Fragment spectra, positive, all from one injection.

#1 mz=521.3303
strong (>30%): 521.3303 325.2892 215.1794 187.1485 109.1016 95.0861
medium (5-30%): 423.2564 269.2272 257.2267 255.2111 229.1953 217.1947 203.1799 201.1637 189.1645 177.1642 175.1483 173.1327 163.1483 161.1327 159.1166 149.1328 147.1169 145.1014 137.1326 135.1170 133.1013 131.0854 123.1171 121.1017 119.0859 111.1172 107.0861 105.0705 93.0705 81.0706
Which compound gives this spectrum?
Formula: undetermined. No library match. RT = 8.2 min

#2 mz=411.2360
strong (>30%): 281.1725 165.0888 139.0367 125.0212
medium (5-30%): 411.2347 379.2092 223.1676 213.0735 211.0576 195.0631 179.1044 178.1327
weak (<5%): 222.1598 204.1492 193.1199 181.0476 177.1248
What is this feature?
Ranked ion formulas (unconfirmed): C20H36NaO7+ (85% of fragment height). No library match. RT = 4.8 min

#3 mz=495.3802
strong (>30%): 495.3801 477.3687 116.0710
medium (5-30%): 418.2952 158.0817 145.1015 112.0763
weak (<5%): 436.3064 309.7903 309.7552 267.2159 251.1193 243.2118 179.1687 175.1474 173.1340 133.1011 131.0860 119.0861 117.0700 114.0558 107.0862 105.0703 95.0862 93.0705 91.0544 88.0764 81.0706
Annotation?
Ion formula probably C28H51N2O5+. RT = 4.2 min

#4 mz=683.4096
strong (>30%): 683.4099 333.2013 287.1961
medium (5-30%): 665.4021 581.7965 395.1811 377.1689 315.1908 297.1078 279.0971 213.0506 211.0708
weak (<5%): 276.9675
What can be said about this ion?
Precursor loses H2O to 665.4021. Formula: undetermined. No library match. RT = 6.5 min

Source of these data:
Species: Stachytarpheta cayennensis
Instrument: Q Exactive
Extract: methanol-water (4:1)
Method: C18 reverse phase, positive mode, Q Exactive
Latitude and longitude as deposited: 21.64 N, 158.07 W
Material: plant
Dataset: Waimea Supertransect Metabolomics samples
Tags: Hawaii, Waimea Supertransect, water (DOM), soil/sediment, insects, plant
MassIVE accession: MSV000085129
